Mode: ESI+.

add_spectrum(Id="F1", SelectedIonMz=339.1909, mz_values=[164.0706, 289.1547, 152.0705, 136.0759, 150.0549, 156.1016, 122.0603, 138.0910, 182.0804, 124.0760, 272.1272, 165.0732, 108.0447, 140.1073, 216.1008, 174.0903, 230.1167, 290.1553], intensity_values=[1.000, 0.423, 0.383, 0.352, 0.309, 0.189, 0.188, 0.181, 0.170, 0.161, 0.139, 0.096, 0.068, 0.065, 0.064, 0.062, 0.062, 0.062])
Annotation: Ion formula probably C17H27N2O5+. This ion alone may not settle the call. RT 4.4 min.
Peaks: 108.0447 C6H6NO+; 122.0603 C7H8NO+; 124.0760 C7H10NO+; 136.0759 C8H10NO+; 138.0910 C8H12NO+; 140.1073 C8H14NO+ loss of C9H13NO4; 150.0549 C8H8NO2+ loss of C9H19NO3; 152.0705 C8H10NO2+ loss of C9H17NO3; 156.1016 C8H14NO2+ loss of C9H13NO3; 164.0706 C9H10NO2+ loss of C8H17NO3; 174.0903 C11H12NO+ loss of C6H15NO4; 182.0804 C9H12NO3+ loss of C8H15NO2; 230.1167 C14H16NO2+ loss of C3H11NO3; 272.1272 C16H18NO3+ loss of CH9NO2; 289.1547 C16H21N2O3+ loss of CH6O2

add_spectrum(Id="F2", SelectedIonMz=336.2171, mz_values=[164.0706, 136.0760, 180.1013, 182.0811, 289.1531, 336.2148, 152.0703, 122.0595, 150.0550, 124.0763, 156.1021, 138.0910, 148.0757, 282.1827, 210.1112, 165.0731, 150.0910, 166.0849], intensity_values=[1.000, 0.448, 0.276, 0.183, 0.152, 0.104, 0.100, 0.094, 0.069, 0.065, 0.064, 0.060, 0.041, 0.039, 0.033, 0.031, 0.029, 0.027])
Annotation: Ion C19H30NO4+, likely [M+H]+ of C19H29NO4; structure open. A better scan would help confirm this. RT 4.4 min.
Peaks: 122.0595 C7H8NO+; 124.0763 C7H10NO+; 136.0760 C8H10NO+; 138.0910 C8H12NO+ loss of C11H18O3; 148.0757 C9H10NO+ loss of C10H20O3; 150.0550 C8H8NO2+ loss of C11H22O2; 152.0703 C8H10NO2+ loss of C11H20O2; 156.1021 C8H14NO2+ loss of C11H16O2; 164.0706 C9H10NO2+ loss of C10H20O2; 180.1013 C10H14NO2+ loss of C9H16O2; 182.0811 C9H12NO3+ loss of C10H18O; 336.2148 precursor

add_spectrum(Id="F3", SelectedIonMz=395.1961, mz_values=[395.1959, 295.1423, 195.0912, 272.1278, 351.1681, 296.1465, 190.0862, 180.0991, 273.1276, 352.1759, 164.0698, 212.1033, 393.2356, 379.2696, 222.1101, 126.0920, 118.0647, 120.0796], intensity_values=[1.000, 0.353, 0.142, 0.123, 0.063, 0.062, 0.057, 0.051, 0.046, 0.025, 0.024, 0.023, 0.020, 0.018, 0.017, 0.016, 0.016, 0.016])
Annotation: Ion C23H27N2O4+, likely [M+H]+ of C23H26N2O4; structure open. A better scan would help confirm this. RT 4.4 min.
Peaks: 118.0647 C8H8N+; 126.0920 C7H12NO+; 164.0698 C9H10NO2+; 190.0862 C11H12NO2+; 195.0912 C13H11N2+; 272.1278 C16H18NO3+ loss of C7H9NO; 273.1276 C20H17O+ loss of C3H10N2O3; 295.1423 C18H19N2O2+ loss of C5H8O2; 351.1681 C21H23N2O3+ loss of C2H4O; 395.1959 precursor

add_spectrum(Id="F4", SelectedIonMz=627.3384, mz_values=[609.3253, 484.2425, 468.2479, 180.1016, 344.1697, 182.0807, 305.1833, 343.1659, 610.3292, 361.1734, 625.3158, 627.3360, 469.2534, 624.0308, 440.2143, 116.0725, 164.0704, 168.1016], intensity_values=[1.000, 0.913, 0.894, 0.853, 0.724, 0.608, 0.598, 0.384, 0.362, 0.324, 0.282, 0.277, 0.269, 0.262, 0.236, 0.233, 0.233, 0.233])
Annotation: Ion formula probably C33H47N4O8+. RT 4.4 min.
Peaks: 164.0704 C9H10NO2+; 168.1016 C9H14NO2+; 180.1016 C10H14NO2+; 182.0807 C9H12NO3+; 343.1659 C19H23N2O4+; 344.1697 C16H26NO7+; 440.2143 C21H32N2O8+•; 468.2479 C26H34N3O5+ loss of C7H13NO3; 484.2425 C26H34N3O6+ loss of C7H13NO2; 609.3253 C33H45N4O7+ loss of H2O; 627.3360 precursor

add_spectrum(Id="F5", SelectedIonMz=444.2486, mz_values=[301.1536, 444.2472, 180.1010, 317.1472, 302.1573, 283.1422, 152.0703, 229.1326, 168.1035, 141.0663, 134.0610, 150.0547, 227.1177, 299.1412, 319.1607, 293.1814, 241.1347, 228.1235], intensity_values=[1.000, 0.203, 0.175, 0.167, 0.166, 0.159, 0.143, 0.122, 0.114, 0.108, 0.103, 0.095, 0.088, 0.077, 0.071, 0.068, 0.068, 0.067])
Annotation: Ion C24H34N3O5+, likely [M+H]+ of C24H33N3O5; structure open. Class: Tetrapyrroles and derivatives. RT 4.6 min.
Peaks: 141.0663 C6H9N2O2+; 150.0547 C8H8NO2+; 152.0703 C8H10NO2+; 180.1010 C10H14NO2+; 227.1177 C14H15N2O+; 228.1235 C11H18NO4+; 229.1326 C14H17N2O+; 241.1347 C15H17N2O+; 283.1422 C17H19N2O2+ loss of C7H15NO3; 299.1412 C22H19O+ loss of C2H15N3O4; 301.1536 C17H21N2O3+ loss of C7H13NO2; 444.2472 precursor

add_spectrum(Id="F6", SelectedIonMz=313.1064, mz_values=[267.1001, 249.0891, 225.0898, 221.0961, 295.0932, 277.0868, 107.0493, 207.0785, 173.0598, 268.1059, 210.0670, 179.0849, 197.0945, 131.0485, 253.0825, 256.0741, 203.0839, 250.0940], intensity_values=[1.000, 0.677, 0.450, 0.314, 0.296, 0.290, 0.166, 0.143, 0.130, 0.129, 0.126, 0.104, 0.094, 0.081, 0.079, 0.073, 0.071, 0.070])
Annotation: Ion C18H17O5+, likely [M+H]+ of C18H16O5; structure open. RT 4.6 min.
Peaks: 107.0493 C7H7O+; 131.0485 C9H7O+ loss of C9H10O4; 173.0598 C11H9O2+ loss of C7H8O3; 179.0849 C14H11+ loss of C4H6O5; 210.0670 C14H10O2+•; 221.0961 C16H13O+ loss of C2H4O4; 225.0898 C15H13O2+ loss of C3H4O3; 267.1001 C17H15O3+ loss of CH2O2; 277.0868 C18H13O3+ loss of 2 H2O

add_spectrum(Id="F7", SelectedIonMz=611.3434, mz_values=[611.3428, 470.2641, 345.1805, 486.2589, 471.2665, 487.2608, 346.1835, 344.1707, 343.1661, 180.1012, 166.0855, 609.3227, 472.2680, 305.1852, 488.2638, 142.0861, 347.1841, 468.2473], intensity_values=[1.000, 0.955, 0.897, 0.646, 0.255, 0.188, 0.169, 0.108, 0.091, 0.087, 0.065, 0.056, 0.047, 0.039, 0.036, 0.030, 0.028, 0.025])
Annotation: Ion C33H47N4O7+, likely [M+H]+ of C33H46N4O7; structure open. A better scan would help confirm this. RT 4.6 min.
Peaks: 166.0855 C9H12NO2+; 180.1012 C10H14NO2+; 305.1852 C17H25N2O3+; 343.1661 C19H23N2O4+; 344.1707 C16H26NO7+; 345.1805 C19H25N2O4+; 470.2641 C26H36N3O5+ loss of C7H11NO2; 486.2589 C26H36N3O6+ loss of C7H11NO; 611.3428 precursor

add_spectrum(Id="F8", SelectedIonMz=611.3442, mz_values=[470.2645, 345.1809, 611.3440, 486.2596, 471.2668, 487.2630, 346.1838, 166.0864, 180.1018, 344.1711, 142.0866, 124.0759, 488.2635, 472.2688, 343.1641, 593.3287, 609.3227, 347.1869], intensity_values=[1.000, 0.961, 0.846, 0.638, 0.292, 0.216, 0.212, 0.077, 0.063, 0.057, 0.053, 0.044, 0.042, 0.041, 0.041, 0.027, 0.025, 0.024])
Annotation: Ion formula probably C33H47N4O7+. RT 4.7 min.
Peaks: 124.0759 C7H10NO+; 142.0866 C7H12NO2+; 166.0864 C9H12NO2+; 180.1018 C10H14NO2+; 343.1641 C19H23N2O4+; 344.1711 C16H26NO7+; 345.1809 C19H25N2O4+; 470.2645 C26H36N3O5+ loss of C7H11NO2; 486.2596 C26H36N3O6+ loss of C7H11NO; 611.3440 precursor

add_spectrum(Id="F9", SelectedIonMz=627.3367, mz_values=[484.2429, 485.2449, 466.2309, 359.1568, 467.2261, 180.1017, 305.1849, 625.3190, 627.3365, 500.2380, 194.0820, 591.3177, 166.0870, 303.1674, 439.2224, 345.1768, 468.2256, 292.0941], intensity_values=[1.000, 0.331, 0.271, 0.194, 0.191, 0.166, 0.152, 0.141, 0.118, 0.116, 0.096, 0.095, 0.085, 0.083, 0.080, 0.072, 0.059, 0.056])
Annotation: Ion C33H47N4O8+, likely [M+H]+ of C33H46N4O8; structure open. Class: Tetrapyrroles and derivatives. RT 4.7 min.
Peaks: 166.0870 C9H12NO2+; 180.1017 C10H14NO2+; 194.0820 C10H12NO3+; 305.1849 C17H25N2O3+; 345.1768 C14H25N4O6+; 359.1568 C14H23N4O7+; 439.2224 C25H31N2O5+ loss of C8H16N2O3; 484.2429 C26H34N3O6+ loss of C7H13NO2; 500.2380 C26H34N3O7+ loss of C7H13NO; 591.3177 C33H43N4O6+ loss of 2 H2O; 627.3365 precursor

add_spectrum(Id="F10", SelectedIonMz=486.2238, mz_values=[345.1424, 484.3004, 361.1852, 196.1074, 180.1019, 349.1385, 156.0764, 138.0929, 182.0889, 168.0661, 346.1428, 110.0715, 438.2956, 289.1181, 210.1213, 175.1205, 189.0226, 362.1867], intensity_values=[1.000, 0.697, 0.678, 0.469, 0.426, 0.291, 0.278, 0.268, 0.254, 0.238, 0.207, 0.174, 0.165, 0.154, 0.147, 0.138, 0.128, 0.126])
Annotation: Fragments with one fitting formula: 168.0661 C8H10NO3+, 156.0764 C6H10N3O2+. RT 4.7 min.

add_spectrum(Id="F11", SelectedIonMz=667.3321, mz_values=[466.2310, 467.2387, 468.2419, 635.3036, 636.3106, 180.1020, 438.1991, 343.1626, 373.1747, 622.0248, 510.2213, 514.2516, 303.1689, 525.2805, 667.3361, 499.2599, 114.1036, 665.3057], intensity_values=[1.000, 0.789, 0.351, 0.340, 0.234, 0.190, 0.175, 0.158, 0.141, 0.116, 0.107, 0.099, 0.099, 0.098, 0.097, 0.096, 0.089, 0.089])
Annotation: Not annotated. RT 4.8 min.

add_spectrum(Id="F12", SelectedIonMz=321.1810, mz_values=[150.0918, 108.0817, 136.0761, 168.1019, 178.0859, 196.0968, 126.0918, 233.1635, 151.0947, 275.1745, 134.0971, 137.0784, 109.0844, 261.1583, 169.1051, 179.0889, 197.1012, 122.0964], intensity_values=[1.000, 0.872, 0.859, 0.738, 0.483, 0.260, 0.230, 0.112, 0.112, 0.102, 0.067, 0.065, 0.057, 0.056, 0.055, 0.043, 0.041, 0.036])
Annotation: Ion C17H25N2O4+, likely [M+H]+ of C17H24N2O4; structure open. RT 4.9 min.
Peaks: 126.0918 C7H12NO+ loss of C10H13NO3; 134.0971 C9H12N+ loss of C8H13NO4; 136.0761 C8H10NO+ loss of C9H15NO3; 150.0918 C9H12NO+ loss of C8H13NO3; 168.1019 C9H14NO2+ loss of C8H11NO2; 178.0859 C10H12NO2+ loss of C7H13NO2; 196.0968 C10H14NO3+ loss of C7H11NO; 233.1635 C14H21N2O+ loss of C3H4O3; 261.1583 C15H21N2O2+ loss of C2H4O2; 275.1745 C16H23N2O2+ loss of CH2O2

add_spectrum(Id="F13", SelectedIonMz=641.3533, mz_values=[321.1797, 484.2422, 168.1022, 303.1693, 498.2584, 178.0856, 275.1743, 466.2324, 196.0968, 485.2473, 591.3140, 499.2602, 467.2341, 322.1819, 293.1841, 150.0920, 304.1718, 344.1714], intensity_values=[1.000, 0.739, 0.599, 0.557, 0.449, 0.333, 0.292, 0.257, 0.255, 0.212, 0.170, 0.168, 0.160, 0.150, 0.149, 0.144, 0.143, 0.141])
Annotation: Ion formula probably C34H49N4O8+. This ion alone may not settle the call. RT 4.9 min.
Peaks: 150.0920 C9H12NO+; 168.1022 C9H14NO2+; 178.0856 C10H12NO2+; 196.0968 C10H14NO3+; 275.1743 C16H23N2O2+; 293.1841 C16H25N2O3+; 303.1693 C17H23N2O3+; 321.1797 C17H25N2O4+; 344.1714 C16H26NO7+; 466.2324 C26H32N3O5+ loss of C8H17NO3; 484.2422 C26H34N3O6+ loss of C8H15NO2; 498.2584 C27H36N3O6+ loss of C7H13NO2; 591.3140 C33H43N4O6+ loss of CH6O2

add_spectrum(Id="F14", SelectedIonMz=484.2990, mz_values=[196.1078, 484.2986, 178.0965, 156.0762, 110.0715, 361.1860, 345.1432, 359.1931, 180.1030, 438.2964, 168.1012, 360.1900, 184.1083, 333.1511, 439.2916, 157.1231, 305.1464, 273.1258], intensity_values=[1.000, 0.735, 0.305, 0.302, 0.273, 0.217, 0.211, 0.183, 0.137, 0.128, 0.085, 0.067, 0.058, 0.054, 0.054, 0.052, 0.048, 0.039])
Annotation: Neutral losses: CH2O2 to 438.2964. Fragments with one fitting formula: 156.0762 C6H10N3O2+. Tentative formulas, best first: C24H42N3O7+ (score 0.27, explains 77%). RT 5.0 min.

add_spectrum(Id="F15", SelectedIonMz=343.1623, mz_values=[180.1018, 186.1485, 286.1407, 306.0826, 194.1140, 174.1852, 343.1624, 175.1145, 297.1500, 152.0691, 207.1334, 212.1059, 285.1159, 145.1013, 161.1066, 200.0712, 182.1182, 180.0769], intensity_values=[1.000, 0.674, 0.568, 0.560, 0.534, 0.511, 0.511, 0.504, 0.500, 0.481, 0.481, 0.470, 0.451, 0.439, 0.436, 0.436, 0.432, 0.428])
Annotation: Ion C17H24N2NaO4+, likely [M+Na]+ of C17H24N2O4; structure open. This ion alone may not settle the call. RT 5.0 min.
Peaks: 145.1013 C11H13+ loss of C6H11N2NaO4; 161.1066 C10H13N2+ loss of C7H11NaO4; 180.0769 C10H12O3+•; 180.1018 C10H14NO2+ loss of C7H10NNaO2; 182.1182 C10H16NO2+ loss of C7H8NNaO2; 186.1485 C10H20NO2+ loss of C7H4NNaO2; 194.1140 C9H17NNaO2+ loss of C8H7NO2; 200.0712 C12H10NO2+ loss of C5H14NNaO2; 207.1334 C8H19N2O4+ loss of C9H5Na; 212.1059 C14H14NO+ loss of C3H10NNaO3; 286.1407 C15H21NNaO3+ loss of C2H3NO; 343.1624 precursor

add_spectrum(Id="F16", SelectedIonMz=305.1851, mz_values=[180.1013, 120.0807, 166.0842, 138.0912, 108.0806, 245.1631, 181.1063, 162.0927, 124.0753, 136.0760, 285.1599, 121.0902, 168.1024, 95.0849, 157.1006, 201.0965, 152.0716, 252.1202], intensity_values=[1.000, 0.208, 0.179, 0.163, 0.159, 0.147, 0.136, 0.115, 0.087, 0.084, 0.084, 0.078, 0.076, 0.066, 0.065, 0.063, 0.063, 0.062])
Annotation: Ion C17H25N2O3+, likely [M+H]+ of C17H24N2O3; structure open. RT 5.1 min.
Peaks: 95.0849 C7H11+; 108.0806 C7H10N+ loss of C10H15NO3; 120.0807 C8H10N+ loss of C9H15NO3; 124.0753 C7H10NO+ loss of C10H15NO2; 136.0760 C8H10NO+ loss of C9H15NO2; 138.0912 C8H12NO+ loss of C9H13NO2; 157.1006 C12H13+ loss of C5H12N2O3; 168.1024 C9H14NO2+ loss of C8H11NO; 180.1013 C10H14NO2+ loss of C7H11NO

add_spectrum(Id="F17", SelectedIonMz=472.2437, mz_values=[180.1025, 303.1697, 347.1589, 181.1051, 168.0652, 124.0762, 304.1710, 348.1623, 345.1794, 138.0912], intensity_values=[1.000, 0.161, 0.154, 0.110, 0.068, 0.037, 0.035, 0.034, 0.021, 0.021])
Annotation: Tentative formulas, best first: C25H34N3O6+ (score 0.09, explains 95%). RT 5.1 min.

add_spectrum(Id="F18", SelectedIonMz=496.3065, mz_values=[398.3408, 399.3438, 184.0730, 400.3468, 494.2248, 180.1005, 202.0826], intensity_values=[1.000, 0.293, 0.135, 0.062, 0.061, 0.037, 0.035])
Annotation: Ion formula probably C27H46NO5S+. Class: Steroids and steroid derivatives. RT 5.1 min.
Peaks: 184.0730 C9H12O4+•; 398.3408 C27H44NO+ loss of H2O4S

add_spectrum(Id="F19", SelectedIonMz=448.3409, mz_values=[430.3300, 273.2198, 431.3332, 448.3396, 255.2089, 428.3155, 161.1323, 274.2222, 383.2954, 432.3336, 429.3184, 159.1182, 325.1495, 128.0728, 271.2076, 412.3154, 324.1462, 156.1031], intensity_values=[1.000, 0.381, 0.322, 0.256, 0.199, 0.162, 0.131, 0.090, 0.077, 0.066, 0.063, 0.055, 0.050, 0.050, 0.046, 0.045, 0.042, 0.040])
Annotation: The ion is C27H46NO4+. Class: Steroids and steroid derivatives. A better scan would help confirm this. RT 5.1 min.
Peaks: 161.1323 C12H17+; 273.2198 C19H29O+ loss of C8H17NO3; 383.2954 C26H39O2+ loss of CH7NO2; 430.3300 C27H44NO3+ loss of H2O; 448.3396 precursor

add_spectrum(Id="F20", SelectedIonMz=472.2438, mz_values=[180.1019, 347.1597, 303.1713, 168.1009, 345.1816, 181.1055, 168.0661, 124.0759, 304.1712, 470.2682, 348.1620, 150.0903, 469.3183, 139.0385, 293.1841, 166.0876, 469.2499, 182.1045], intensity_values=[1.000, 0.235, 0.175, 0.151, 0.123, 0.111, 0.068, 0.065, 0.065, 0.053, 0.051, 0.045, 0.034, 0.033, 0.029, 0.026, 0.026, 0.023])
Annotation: Fragments with one fitting formula: 168.0661 C8H10NO3+, 124.0759 C7H10NO+. RT 5.1 min.

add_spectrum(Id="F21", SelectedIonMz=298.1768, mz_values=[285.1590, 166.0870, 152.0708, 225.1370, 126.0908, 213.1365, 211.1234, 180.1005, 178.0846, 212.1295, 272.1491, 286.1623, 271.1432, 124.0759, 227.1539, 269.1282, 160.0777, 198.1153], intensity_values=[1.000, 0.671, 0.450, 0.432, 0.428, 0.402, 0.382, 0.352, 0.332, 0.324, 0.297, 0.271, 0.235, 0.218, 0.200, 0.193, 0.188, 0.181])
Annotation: Fragments with one fitting formula: 166.0870 C9H12NO2+, 152.0708 C8H10NO2+, 124.0759 C7H10NO+. RT 5.2 min.

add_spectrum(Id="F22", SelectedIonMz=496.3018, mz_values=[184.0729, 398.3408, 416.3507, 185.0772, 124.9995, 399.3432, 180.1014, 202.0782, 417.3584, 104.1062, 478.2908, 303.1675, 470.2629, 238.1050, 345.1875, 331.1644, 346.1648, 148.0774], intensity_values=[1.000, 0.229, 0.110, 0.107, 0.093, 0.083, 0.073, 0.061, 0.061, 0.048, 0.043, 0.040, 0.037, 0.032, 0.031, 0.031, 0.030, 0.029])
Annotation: A weak lead: PC 15:0, C23H46NO8P, [M+H]+. A better scan would help confirm this. RT 5.2 min.
Peaks: 104.1062 C5H14NO+; 124.9995 C2H6O4P+; 180.1014 C10H14NO2+; 184.0729 C5H15NO4P+; 478.2908 C23H45NO7P+ loss of H2O

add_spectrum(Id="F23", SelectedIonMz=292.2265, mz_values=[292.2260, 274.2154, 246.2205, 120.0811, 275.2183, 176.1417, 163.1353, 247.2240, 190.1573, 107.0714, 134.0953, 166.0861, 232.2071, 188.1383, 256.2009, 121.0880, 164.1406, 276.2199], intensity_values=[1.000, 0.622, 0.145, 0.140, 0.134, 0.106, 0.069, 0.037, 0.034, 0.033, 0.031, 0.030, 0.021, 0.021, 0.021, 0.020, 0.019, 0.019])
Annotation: The ion is C18H30NO2+. A better scan would help confirm this. RT 5.3 min.
Peaks: 120.0811 C8H10N+ loss of C10H20O2; 134.0953 C9H12N+ loss of C9H18O2; 163.1353 C11H17N+•; 166.0861 C9H12NO2+ loss of C9H18; 246.2205 C17H28N+ loss of CH2O2; 274.2154 C18H28NO+ loss of H2O; 292.2260 precursor

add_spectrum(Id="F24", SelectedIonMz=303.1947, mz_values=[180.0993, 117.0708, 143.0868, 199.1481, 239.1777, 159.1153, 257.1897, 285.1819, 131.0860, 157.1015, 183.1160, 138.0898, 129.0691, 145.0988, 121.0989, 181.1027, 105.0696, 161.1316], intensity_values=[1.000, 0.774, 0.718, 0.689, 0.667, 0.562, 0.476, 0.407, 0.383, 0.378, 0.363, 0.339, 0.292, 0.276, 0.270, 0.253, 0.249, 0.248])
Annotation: Ion formula probably C19H27O3+. This ion alone may not settle the call. RT 5.3 min.

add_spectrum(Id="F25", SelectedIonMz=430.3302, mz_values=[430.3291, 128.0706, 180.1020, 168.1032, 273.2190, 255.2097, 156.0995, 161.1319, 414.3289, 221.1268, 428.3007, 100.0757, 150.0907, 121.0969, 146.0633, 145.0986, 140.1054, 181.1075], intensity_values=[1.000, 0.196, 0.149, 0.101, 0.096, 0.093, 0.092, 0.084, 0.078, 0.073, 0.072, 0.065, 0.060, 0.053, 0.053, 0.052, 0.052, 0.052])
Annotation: The ion is C27H44NO3+. RT 5.3 min.

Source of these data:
Sample origin: Homo sapiens
MS platform: maXis
Run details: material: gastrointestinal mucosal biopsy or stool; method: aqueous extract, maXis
Project: Human dataset
Accession: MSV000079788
